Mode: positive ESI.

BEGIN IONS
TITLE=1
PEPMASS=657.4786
115.0734 11
117.0902 100 C6H13O2+
151.1115 4 C10H15O+
153.0913 4 C9H13O2+
175.1335 68 C9H19O3+
176.1367 9
177.1337 5
189.1036 6
227.1264 14 C12H19O4+
231.1738 6 C16H23O+
233.1738 62 C12H25O4+
273.1960 4
291.2153 29 C15H31O5+
292.2197 5
336.2276 5
343.1281 10
348.1743 4
349.2600 5
349.2832 6
367.2669 8 C18H39O7+
407.3031 8
408.3052 4
415.2257 6
425.3047 7
471.2529 9
483.3503 9 C24H51O9+
484.3525 5
605.3277 6
623.3390 5
624.3273 5
641.3375 5
654.3295 5
654.3947 5
655.3444 9
655.3821 5
657.4766 47 precursor
END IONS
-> [M+H]+ of C33H68O12, probably PPG (11), CC(O)COC(C)COC(C)COC(C)COC(C)COC(C)COC(C)COC(C)COC(C)COC(C)COC(C)CO. Class: Organooxygen compounds. Retention time: 5.1 min.
Chance of each structure for C33H68O12 [M+H]+: PPG (11), CC(O)COC(C)COC(C)COC(C)COC(C)COC(C)COC(C)COC(C)COC(C)COC(C)COC(C)CO, p=79%; other, p=21%

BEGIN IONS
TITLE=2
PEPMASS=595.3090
81.0714 6
101.0572 10
117.0909 5 C6H13O2+
166.1680 4
175.1280 5
177.1168 5
181.0760 7 C12H9N2+
185.1348 5
191.0735 5 C14H9N+•
211.0919 7 C6H15N2O6+
213.0789 6 C13H11NO2+•
227.1272 7
232.1770 5 C12H23N3Na+
233.0298 5 C9H5N4O4+
247.1403 6
261.1268 4 C19H17O+
267.1729 7
278.2479 4 C18H32NO+
282.2113 5
285.1198 4
295.1099 4
338.2691 4 C20H36NO3+
339.0520 4
355.1697 5
358.2567 4
369.2168 5
385.1983 5
407.2034 8
437.2113 8 C19H32N3NaO7+•
505.2836 6
519.8046 7
528.3865 5
592.3625 11
593.2800 5
593.3427 18
595.3068 100 precursor
END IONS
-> Tentative composition C30H44N4NaO7+. This ion alone may not settle the call. Retention time: 5.2 min.

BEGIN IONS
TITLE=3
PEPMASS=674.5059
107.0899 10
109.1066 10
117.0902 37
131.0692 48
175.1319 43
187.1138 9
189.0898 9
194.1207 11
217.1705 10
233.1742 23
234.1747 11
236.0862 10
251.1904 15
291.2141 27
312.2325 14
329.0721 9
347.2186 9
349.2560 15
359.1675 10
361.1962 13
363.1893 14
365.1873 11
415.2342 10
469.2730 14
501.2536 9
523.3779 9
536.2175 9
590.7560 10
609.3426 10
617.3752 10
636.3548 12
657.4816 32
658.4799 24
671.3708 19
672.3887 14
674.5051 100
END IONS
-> Tentative composition C33H72NO12+. This ion alone may not settle the call. Retention time: 5.1 min.

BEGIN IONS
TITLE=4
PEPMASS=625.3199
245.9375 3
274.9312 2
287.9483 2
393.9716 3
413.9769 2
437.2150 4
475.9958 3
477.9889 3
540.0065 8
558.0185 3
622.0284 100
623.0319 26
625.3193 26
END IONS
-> Tentative composition C30H50NaO12+. This ion alone may not settle the call. Some main peaks are unassigned, so the spectrum may be mixed. Retention time: 5.1 min.

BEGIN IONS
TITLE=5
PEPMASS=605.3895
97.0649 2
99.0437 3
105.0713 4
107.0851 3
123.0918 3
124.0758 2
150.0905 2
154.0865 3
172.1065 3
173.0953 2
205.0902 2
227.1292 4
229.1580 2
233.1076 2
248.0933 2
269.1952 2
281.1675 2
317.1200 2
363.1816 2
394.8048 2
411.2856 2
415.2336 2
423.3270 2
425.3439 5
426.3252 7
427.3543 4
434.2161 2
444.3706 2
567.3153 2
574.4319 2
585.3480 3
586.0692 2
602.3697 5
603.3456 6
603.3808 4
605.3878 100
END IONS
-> Tentative composition C29H58NaO11+. This ion alone may not settle the call. Retention time: 5.3 min.

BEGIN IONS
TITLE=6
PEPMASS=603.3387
97.1038 4
108.0846 5
125.0941 14
126.1004 3
153.0917 7 C9H13O2+
171.1034 15
184.1109 2
189.1117 18 C9H17O4+
190.1134 3
227.1273 82 C12H19O4+
228.1272 9
245.1400 7
277.1738 2
305.1635 2
349.1983 2
379.2092 3
397.2226 52 C21H33O7+
398.2286 11
401.2191 3
414.2460 3
414.3505 3
415.2323 100 C21H35O8+
416.2370 21
417.2368 6
455.7072 2
549.3055 5 C30H45O9+ (3 H2O lost)
550.2984 3
567.3192 28
568.3190 13
569.3267 5
583.3294 3
585.3292 36
586.3333 19 C30H50O11+•
587.3390 5
601.3366 9
601.3663 7
END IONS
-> Tentative composition C30H51O12+. This ion alone may not settle the call. Retention time: 5.1 min.

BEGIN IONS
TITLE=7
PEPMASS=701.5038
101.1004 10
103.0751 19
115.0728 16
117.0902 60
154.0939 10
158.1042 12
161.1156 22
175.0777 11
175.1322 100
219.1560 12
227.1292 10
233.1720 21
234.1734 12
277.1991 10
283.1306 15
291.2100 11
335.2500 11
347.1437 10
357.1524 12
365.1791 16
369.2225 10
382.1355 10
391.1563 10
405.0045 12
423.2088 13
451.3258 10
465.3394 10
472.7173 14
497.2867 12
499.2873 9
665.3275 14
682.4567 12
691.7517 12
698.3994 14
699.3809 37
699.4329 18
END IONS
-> Tentative composition C35H73O13+. Retention time: 5.1 min.

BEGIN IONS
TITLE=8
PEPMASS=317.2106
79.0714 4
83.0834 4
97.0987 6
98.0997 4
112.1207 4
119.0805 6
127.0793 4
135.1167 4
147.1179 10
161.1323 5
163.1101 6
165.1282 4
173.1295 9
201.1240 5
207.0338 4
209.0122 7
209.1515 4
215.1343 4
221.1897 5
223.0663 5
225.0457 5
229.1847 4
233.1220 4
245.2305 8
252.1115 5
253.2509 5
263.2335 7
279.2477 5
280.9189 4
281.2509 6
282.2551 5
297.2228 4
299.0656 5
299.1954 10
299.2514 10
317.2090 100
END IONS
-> Tentative composition C20H29O3+. Retention time: 5.3 min.

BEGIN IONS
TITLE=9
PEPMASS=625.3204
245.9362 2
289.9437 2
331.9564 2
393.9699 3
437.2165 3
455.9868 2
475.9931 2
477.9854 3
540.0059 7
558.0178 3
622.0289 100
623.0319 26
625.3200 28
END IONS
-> Tentative composition C30H50NaO12+. This ion alone may not settle the call. Some main peaks are unassigned, so the spectrum may be mixed. Retention time: 5.1 min.

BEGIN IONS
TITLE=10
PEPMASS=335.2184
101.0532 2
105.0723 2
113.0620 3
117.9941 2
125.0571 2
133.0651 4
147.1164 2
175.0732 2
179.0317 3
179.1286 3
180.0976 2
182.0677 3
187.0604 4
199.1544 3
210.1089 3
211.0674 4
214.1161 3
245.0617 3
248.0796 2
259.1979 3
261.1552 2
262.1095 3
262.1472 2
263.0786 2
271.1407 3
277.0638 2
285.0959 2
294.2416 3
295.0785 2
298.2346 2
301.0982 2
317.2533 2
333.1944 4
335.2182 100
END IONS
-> Tentative composition C18H32NaO4+. A better scan would help confirm this. Retention time: 5.1 min.

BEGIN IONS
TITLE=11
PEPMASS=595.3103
99.0447 6 C5H7O2+
115.0711 5
125.0956 6 C8H13O+
137.0969 9
143.1088 7
161.0914 8 C6H13N2O3+
207.1051 6
209.1188 6 C15H15N+•
211.1411 6 C9H20N2NaO2+
233.1184 6 C17H15N+•
250.1092 6 C16H14N2O+•
261.1783 6
262.1191 6
271.1143 6 C11H20NaO6+
307.1927 5 C21H25NO+•
337.2696 6
344.7058 8
351.1710 9 C21H23N2O3+
355.2558 5
391.2160 8
403.1379 6
407.2046 18
411.2945 5
411.3319 6
414.3381 5
421.2224 7
423.2008 6
437.2060 6
438.1997 6
464.2115 6
575.2768 5
581.6380 7
592.3755 17
592.8693 5
593.3284 28
595.3074 100 precursor
END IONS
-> Tentative composition C30H44N4NaO7+. This ion alone may not settle the call. Retention time: 5.2 min.

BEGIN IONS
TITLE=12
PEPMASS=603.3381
97.1011 4 C7H13+
125.0954 32 C8H13O+
141.0925 3
153.0894 14
154.0932 5
163.0752 3
167.1100 3
171.1019 15 C9H15O3+
189.1117 46 C9H17O4+
227.1263 84
228.1278 6
239.1359 3
245.1369 7 C12H21O5+
249.1595 3
273.1684 3
323.1855 3
379.2224 6
380.2141 5
397.2227 66 C21H33O7+
398.2256 15
399.2296 5
402.2261 3
415.2328 100 C21H35O8+
416.2338 22
417.2371 4
549.3057 7 C30H45O9+ (3 H2O lost)
567.3188 38
568.3175 20
569.3215 3
585.3260 45 C30H49O11+ (H2O lost)
586.3331 12 C30H50O11+•
587.3265 4
600.3473 3
601.2778 3
601.3823 8
603.3461 4
END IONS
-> Tentative composition C30H51O12+. Retention time: 5.1 min.

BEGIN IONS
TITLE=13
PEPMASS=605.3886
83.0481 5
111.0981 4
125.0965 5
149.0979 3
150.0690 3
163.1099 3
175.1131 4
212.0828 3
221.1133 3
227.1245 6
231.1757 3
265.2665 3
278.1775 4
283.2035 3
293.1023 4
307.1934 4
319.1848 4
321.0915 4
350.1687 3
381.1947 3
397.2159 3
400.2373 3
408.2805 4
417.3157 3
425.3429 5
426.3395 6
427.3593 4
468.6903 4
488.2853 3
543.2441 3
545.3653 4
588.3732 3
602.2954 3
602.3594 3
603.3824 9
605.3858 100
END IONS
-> Tentative composition C29H58NaO11+. This ion alone may not settle the call. Retention time: 5.2 min.

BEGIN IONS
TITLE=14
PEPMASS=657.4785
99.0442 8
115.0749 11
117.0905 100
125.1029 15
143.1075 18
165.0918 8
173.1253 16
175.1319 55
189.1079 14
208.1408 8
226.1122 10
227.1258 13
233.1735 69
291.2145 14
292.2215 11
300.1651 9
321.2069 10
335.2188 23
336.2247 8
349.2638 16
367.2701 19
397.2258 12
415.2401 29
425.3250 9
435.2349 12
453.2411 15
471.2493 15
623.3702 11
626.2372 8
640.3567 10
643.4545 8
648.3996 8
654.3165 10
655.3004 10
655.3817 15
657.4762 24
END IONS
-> [M+H]+ of C33H68O12, probably PPG (11), CC(O)COC(C)COC(C)COC(C)COC(C)COC(C)COC(C)COC(C)COC(C)COC(C)COC(C)CO. Retention time: 5.1 min.

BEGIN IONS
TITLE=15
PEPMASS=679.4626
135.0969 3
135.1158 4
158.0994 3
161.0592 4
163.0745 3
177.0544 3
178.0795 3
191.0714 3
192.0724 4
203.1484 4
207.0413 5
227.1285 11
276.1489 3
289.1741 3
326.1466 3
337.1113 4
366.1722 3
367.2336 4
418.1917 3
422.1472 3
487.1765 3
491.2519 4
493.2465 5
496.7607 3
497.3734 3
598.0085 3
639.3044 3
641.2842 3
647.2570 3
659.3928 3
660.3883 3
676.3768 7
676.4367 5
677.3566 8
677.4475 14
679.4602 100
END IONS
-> Tentative composition C33H68NaO12+. This ion alone may not settle the call. Retention time: 5.1 min.

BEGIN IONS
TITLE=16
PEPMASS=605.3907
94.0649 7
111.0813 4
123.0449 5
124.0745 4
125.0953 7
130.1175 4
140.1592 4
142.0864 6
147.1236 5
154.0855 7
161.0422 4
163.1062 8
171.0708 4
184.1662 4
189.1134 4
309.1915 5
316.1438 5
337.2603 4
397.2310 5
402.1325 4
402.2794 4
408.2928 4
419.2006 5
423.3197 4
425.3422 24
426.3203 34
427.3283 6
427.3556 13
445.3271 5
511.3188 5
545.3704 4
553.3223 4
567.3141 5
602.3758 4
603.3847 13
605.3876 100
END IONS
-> Neutral losses: C2H4O2 to 545.3704. Fragments with one fitting formula: 147.1236 C5H15N4O+, 142.0864 C7H12NO2+, 94.0649 C6H8N+. Retention time: 5.3 min.
